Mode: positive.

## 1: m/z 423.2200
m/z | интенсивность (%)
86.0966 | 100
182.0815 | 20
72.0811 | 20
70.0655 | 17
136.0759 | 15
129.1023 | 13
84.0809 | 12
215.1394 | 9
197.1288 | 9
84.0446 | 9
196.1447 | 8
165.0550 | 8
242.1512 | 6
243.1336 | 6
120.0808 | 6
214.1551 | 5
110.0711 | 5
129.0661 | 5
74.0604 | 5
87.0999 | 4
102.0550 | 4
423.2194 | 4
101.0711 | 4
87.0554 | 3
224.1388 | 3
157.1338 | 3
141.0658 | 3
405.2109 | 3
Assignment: Tentative composition C18H32N4NaO6+. This ion alone may not settle the call. (p = 0.54). It comes off at 1.8 min.

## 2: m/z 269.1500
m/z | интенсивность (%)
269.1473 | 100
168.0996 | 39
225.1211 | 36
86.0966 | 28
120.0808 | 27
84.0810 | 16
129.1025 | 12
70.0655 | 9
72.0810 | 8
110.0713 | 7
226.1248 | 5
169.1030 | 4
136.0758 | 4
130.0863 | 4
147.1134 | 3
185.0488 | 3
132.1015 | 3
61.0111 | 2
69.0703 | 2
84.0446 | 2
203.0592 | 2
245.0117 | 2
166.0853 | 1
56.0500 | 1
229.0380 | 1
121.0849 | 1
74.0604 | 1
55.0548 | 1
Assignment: Low-mass fragments fit 120.0808 C8H10N+, 86.0966 C5H12N+, 84.0810 C5H10N+. Formula: undetermined. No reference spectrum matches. It comes off at 1.8 min.

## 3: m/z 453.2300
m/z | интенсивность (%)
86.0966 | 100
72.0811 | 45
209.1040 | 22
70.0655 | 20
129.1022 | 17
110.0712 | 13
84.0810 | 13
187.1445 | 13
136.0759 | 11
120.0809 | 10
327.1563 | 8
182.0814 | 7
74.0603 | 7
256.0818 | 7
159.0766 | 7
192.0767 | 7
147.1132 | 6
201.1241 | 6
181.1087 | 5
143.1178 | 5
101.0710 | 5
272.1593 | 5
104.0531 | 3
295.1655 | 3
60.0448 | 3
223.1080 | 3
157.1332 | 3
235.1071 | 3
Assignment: Tentative composition C19H34N4NaO7+. This ion alone may not settle the call. (p = 0.63). It comes off at 1.8 min.

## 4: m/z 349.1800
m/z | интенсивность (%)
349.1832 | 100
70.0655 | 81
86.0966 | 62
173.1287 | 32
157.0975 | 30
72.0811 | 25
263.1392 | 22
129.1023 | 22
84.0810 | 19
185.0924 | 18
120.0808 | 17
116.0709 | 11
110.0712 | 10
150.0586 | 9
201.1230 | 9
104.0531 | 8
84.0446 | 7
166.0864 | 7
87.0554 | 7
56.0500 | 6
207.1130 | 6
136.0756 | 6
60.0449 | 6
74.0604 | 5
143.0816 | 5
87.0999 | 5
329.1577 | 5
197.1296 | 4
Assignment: Low-mass fragments fit 157.0975 C7H13N2O2+, 86.0966 C5H12N+, 70.0655 C4H8N+. Tentative formulas, best first: C15H29N2O5S+ 0.15. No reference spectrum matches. It comes off at 1.8 min.

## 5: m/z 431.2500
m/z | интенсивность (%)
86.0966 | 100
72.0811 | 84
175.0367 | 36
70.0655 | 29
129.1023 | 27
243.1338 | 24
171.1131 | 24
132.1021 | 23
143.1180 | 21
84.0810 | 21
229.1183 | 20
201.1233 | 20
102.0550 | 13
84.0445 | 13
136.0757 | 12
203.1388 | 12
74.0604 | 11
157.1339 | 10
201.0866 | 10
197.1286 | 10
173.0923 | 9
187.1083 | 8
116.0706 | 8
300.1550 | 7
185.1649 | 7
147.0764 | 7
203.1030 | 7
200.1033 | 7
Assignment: Tentatively CCC(C)C(N)C(=O)NC(C)C(=O)NC(C(=O)NC(CCC(=O)O)C(=O)O)C(C)C or a related isomer (C19H34N4O7, [M+H]+). (p = 0.51). It comes off at 1.9 min.

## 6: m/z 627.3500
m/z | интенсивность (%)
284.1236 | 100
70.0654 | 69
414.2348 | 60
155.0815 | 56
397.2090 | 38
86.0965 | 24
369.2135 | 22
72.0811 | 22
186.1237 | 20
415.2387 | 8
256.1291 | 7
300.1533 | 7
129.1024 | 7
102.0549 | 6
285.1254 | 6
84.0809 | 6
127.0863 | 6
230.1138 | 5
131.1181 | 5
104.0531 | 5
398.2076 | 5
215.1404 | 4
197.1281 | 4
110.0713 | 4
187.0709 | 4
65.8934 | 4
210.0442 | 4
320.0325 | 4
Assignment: Low-mass fragments fit 86.0965 C5H12N+, 72.0811 C4H10N+, 70.0654 C4H8N+. Formula: undetermined. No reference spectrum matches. It comes off at 1.9 min.

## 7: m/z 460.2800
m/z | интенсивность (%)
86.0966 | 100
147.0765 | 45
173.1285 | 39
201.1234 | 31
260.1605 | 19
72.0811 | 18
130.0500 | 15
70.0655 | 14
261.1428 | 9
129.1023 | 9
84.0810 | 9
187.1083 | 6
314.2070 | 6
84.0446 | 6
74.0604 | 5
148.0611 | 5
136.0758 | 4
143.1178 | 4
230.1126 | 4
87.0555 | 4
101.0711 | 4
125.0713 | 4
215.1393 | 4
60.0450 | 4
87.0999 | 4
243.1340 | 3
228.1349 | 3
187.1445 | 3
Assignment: Low-mass fragments fit 147.0765 C5H11N2O3+, 86.0966 C5H12N+, 72.0811 C4H10N+. Tentative formulas, best first: C25H38N3O5+ 0.28. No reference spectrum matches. It comes off at 1.9 min.

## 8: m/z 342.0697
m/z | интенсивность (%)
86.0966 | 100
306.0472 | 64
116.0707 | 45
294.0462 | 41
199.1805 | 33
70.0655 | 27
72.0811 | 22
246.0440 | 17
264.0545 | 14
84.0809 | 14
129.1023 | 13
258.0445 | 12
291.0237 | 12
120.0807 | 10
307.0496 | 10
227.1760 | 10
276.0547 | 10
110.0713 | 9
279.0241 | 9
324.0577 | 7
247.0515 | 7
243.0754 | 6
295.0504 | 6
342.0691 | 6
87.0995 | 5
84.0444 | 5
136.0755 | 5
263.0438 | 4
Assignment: Low-mass fragments fit 116.0707 C5H10NO2+, 86.0966 C5H12N+, 70.0655 C4H8N+. Formula: undetermined. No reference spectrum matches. It comes off at 1.9 min.

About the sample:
Species: Rattus norvegicus
MS platform: Q Exactive
Study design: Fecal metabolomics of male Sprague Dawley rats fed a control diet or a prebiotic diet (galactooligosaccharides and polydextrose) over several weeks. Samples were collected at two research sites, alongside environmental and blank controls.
Material: feces
Data set: ONR RatStudy
Accession: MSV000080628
